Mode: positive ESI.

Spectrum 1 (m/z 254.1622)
97.0767 7.90 C5H9N2+; 98.0605 35.23 C5H8NO+; 122.0954 19.75 C8H12N+; 125.0700 49.17; 154.0742 13.20 C7H10N2O2+•; 166.1349 8.94; 167.1181 65.67 C9H15N2O+ (loss of C2H5N3O); 168.1213 11.06; 194.1282 22.12 C10H16N3O+ (loss of CH4N2O); 195.1118 100.00 C10H15N2O2+ (loss of CH5N3); 196.1203 5.25; 220.1093 6.57
-> Tentatively Verpacamide A, NC(N)=NCCCC1NC(=O)C2CCCN2C1=O or a related isomer (C11H19N5O2, [M+H]+). Likely class: Carboxylic acids and derivatives. RT 22 s.
Possible structures for C11H19N5O2 [M+H]+ (probability): Verpacamide A, NC(N)=NCCCC1NC(=O)C2CCCN2C1=O 0.67; something else 0.33

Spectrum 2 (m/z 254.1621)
97.0761 8.06 C5H9N2+; 98.0602 54.35 C5H8NO+; 122.0965 17.66 C8H12N+; 125.0714 43.73 C6H9N2O+; 154.0730 12.02 C5H8N5O+; 166.1344 9.27 C9H16N3+ (loss of C2H4N2O2); 167.1180 72.02 C9H15N2O+ (loss of C2H5N3O); 168.1207 8.98; 194.1274 15.99; 195.1128 100.00 C10H15N2O2+ (loss of CH5N3); 196.1170 10.88
-> Tentatively Verpacamide A, NC(N)=NCCCC1NC(=O)C2CCCN2C1=O or a related isomer (C11H19N5O2, [M+H]+). Likely class: Carboxylic acids and derivatives. RT 23 s.
Possible structures for C11H19N5O2 [M+H]+ (probability): Verpacamide A, NC(N)=NCCCC1NC(=O)C2CCCN2C1=O 0.67; something else 0.33

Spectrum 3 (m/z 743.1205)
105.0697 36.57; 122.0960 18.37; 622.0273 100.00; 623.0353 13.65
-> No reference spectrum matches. No formula scored well. Fragments with one fitting formula: 122.0960 C8H12N+, 105.0697 C8H9+. RT 47 s.

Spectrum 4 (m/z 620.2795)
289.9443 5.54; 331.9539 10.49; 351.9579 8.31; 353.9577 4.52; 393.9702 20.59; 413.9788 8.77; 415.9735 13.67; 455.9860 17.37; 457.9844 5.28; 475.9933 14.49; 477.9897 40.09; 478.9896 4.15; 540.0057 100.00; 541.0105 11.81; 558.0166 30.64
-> The ion is C25H42N5O13+. A better scan would help confirm this. Much of the strong signal is not assigned to this ion. RT 48 s.

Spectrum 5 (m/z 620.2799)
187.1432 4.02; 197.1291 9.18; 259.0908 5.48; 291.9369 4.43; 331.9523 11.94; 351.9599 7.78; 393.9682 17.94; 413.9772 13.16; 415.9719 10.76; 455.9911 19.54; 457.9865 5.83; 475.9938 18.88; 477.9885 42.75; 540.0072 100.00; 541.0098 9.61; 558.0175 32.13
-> The ion is C25H42N5O13+. A better scan would help confirm this. Much of the strong signal is not assigned to this ion. RT 50 s.

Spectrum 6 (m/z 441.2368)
84.0454 6.90; 111.0571 7.34; 116.0728 7.86; 122.0704 11.44 C6H8N3+; 130.0517 25.51 C8H6N2+•; 147.0759 53.47 C5H11N2O3+; 155.1179 9.78 C8H15N2O+; 169.1315 20.09; 173.1290 35.82 C8H17N2O2+; 181.0977 6.81 C9H13N2O2+; 183.1475 15.81; 184.1136 10.22; 197.1269 10.92; 198.1290 7.42; 201.1205 22.53; 211.0381 6.90 C13H7O3+; 213.0919 20.09 C14H13O2+; 213.1243 14.59 C10H17N2O3+; 227.1001 37.55; 230.1138 47.24 C9H16N3O4+; 244.1292 100.00 C10H18N3O4+; 259.1335 8.03 C16H19O3+
-> Likely formula C20H32N4O7 ([M+H]+, ion C20H33N4O7+). RT 70 s.
Possible structures for C20H32N4O7 [M+H]+ (probability): CC(C)C(NC(=O)C1CCCN1)C(=O)NC(CCC(=O)O)C(=O)N1CCCC1C(=O)O (in silico) 0.11; something else 0.89

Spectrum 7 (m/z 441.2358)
116.0712 36.96 C5H10NO2+; 147.0774 10.96; 169.1343 100.00 C9H17N2O+; 170.1393 9.08; 173.1290 9.58 C8H17N2O2+; 181.0949 6.26; 183.1499 14.44 C10H19N2O+; 185.0918 4.65 C8H13N2O3+; 185.1696 4.15; 197.1290 36.74 C10H17N2O2+; 198.1355 4.59; 201.1235 11.29 C9H17N2O3+; 209.0946 5.26; 213.1213 4.21; 227.1032 33.59 C10H15N2O4+; 228.1092 13.17; 229.1107 7.20; 235.1173 4.04 C10H19O6+; 244.1313 13.67; 308.1703 5.04 C13H26NO7+; 326.1621 6.59; 360.9331 4.37
-> Ion formula probably C20H33N4O7+. A better scan would help confirm this. RT 83 s.

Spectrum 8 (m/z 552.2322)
91.0542 5.53 C7H7+; 136.0762 75.93 C8H10NO+; 159.0747 7.37; 187.0693 11.54 C5H9N5O3+•; 203.1017 100.00 C8H15N2O4+; 204.1061 14.38
-> Tentatively CC(NC(=O)C(N)CC(=O)O)C(=O)NC(Cc1ccc(O)cc1)C(=O)N1CCCC1C(=O)NC(CO)C(=O)O or a related isomer (C24H33N5O10, [M+H]+). Likely class: Polypeptides. RT 87 s.
Possible structures for C24H33N5O10 [M+H]+ (probability): CC(NC(=O)C(N)CC(=O)O)C(=O)NC(Cc1ccc(O)cc1)C(=O)N1CCCC1C(=O)NC(CO)C(=O)O 0.24; NCC(=O)NC(CCC(=O)O)C(=O)NC(Cc1ccc(O)cc1)C(=O)N1CCCC1C(=O)NC(CO)C(=O)O (in silico) 0.03; something else 0.73

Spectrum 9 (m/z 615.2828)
129.1019 8.14 C6H13N2O+; 150.0581 8.48 C5H12NO2S+; 177.1023 4.58 C10H13N2O+; 181.0945 6.29; 195.1202 4.97; 201.1063 4.78 C9H17N2OS+; 209.0956 7.12; 222.1278 5.75; 240.1373 10.63; 247.1102 100.00; 248.1109 12.92; 249.1042 4.58; 341.1726 5.90 C17H21N6O2+; 351.1628 8.83; 369.1778 15.94; 370.1863 5.12; 615.2779 18.29 C26H43N6O9S+ precursor
-> Likely formula C26H42N6O9S ([M+H]+, ion C26H43N6O9S+). Likely class: Polypeptides. RT 97 s.
Possible structures for C26H42N6O9S [M+H]+ (probability): CSCCC(NC(=O)C1CCCN1C(=O)C(CCC(=O)O)NC(=O)C(CCCCN)NC(=O)C1CCC(=O)N1)C(=O)O (in silico) 0.23; something else 0.77

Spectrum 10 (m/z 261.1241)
83.0628 4.10; 91.0547 17.75 C7H7+; 98.0574 4.73; 99.0980 4.46; 103.0537 8.67 C8H7+; 107.0482 100.00 C7H7O+; 108.0518 8.67; 113.0713 6.83 C5H9N2O+; 118.0652 6.15 C8H8N+; 119.0474 7.88; 121.0503 4.31; 136.0749 15.70 C8H10NO+; 138.0732 4.10; 153.0644 10.82; 154.0723 10.08; 155.0792 4.73; 188.1078 10.93 C12H14NO+ (loss of C2H3NO2)
-> [M+H]+ of C14H16N2O3; probably cyclo(tyrosyl-prolyl), O=C1NC(Cc2ccc(O)cc2)C(=O)N2CCCC12 or a near isomer. Likely class: Carboxylic acids and derivatives. A better scan would help confirm this. RT 100 s.
Possible structures for C14H16N2O3 [M+H]+ (probability): cyclo(tyrosyl-prolyl), O=C1NC(Cc2ccc(O)cc2)C(=O)N2CCCC12 0.73; O=C1NC2CCCN(C2=O)C1Cc1ccc(O)cc1 0.04; something else 0.23

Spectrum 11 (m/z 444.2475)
84.0493 5.42; 86.0977 34.84; 115.0859 12.15 C5H11N2O+; 130.0532 11.57 C8H6N2+•; 139.0813 4.98; 147.0763 83.59 C5H11N2O3+; 148.0591 10.10; 156.0586 4.54; 173.1286 70.56 C8H17N2O2+; 200.1365 4.76; 201.1272 6.59 C14H17O+; 209.1293 6.51 C11H17N2O2+; 211.1062 7.39; 215.1399 4.90 C10H19N2O3+; 217.0005 5.64; 227.1021 24.45 C10H15N2O4+; 242.1215 5.56; 244.1279 100.00; 245.1313 18.01; 333.0543 5.93; 334.0539 5.49; 339.0812 4.98
-> Likely formula C19H33N5O7 ([M+H]+, ion C19H34N5O7+). RT 116 s.
Possible structures for C19H33N5O7 [M+H]+ (probability): CCC(C)C(NC(=O)C(N)CO)C(=O)N1CCCC1C(=O)NC(CCC(N)=O)C(=O)O (in silico) 0.13; CC(C)CC(NC(=O)C(N)CO)C(=O)N1CCCC1C(=O)NC(CCC(N)=O)C(=O)O (in silico) 0.06; something else 0.81

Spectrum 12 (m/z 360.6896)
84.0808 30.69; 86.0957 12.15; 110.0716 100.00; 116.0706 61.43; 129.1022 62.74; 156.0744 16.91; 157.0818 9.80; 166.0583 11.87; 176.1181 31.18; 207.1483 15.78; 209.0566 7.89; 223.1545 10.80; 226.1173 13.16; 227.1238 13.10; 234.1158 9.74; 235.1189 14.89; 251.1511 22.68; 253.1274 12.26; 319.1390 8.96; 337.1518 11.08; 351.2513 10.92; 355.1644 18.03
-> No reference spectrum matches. No formula scored well. Fragments with one fitting formula: 129.1022 C6H13N2O+, 116.0706 C5H10NO2+, 110.0716 C5H8N3+, 84.0808 C5H10N+. RT 134 s.

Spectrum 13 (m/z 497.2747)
84.0443 9.00 C4H6NO+; 102.0531 5.39; 127.0850 9.16; 128.1112 4.98; 132.0337 4.98; 155.0829 28.22; 157.0669 5.30; 159.1271 5.39; 160.0398 8.44 C9H6NO2+; 183.1476 7.07; 198.0580 5.15; 200.1030 5.15 C8H14N3O3+; 213.0871 13.18 C9H13N2O4+; 226.1541 9.41 C11H20N3O2+; 230.1125 100.00; 231.1158 5.15; 250.1620 5.95; 259.1108 5.47; 283.0237 5.22; 295.1263 6.35; 350.1036 5.15; 351.2042 6.03
-> Ion formula probably C22H37N6O7+. RT 137 s.
Possible structures for C22H36N6O7 [M+H]+ (probability): CCC(C)C(NC(=O)C1CCCN1C(=O)CN)C(=O)N1CCCC1C(=O)NC(CC(N)=O)C(=O)O 0.21; CCC(C)C(NC(=O)CNC(=O)C1CCCN1)C(=O)N1CCCC1C(=O)NC(CC(N)=O)C(=O)O (in silico) 0.05; CC(NC(=O)C1CCCN1C(=O)C(N)C(C)C)C(=O)N1CCCC1C(=O)NC(CC(N)=O)C(=O)O (in silico) 0.03; something else 0.71

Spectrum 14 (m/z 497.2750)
84.0820 10.74; 127.0410 6.51; 127.0853 54.39; 128.0691 7.35; 133.0582 9.71; 134.0998 6.88; 155.0806 65.04 C7H11N2O2+; 166.0911 9.71; 181.0982 10.37; 183.0785 10.84 C11H9N3+•; 213.0896 33.45 C12H11N3O+•; 214.0878 8.95; 215.1399 6.79 C10H19N2O3+; 230.1116 100.00 C7H14N6O3+•; 231.1223 6.98 C11H19O5+; 244.1262 21.78; 259.0989 7.64; 260.1027 6.79 C13H14N3O3+; 261.0905 6.60 C18H13O2+; 323.1623 8.11; 453.1664 8.39; 462.1312 6.60
-> Tentatively CCC(C)C(NC(=O)C1CCCN1C(=O)CN)C(=O)N1CCCC1C(=O)NC(CC(N)=O)C(=O)O or a related isomer (C22H36N6O7, [M+H]+). Likely class: Polypeptides. A better scan would help confirm this. RT 138 s.
Possible structures for C22H36N6O7 [M+H]+ (probability): CCC(C)C(NC(=O)C1CCCN1C(=O)CN)C(=O)N1CCCC1C(=O)NC(CC(N)=O)C(=O)O 0.27; CC(C)CC(NC(=O)C1CCCN1C(=O)CN)C(=O)N1CCCC1C(=O)NC(CC(N)=O)C(=O)O (in silico) 0.08; something else 0.65

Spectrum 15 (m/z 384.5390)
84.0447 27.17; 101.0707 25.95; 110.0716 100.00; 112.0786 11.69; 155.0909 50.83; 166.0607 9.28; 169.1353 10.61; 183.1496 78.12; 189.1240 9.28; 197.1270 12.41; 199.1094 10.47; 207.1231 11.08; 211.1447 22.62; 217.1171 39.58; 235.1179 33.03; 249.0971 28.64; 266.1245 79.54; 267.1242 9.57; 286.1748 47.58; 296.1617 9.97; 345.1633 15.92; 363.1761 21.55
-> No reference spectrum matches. No formula scored well. Fragments with one fitting formula: 110.0716 C5H8N3+, 101.0707 C4H9N2O+, 84.0447 C4H6NO+. RT 141 s.

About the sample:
Acquired on: maXis
This injection: treatment: Cholic acid; setting: bioreactor; time: 12 h
Data set: Bile Acid Bioreactor Samples
Repository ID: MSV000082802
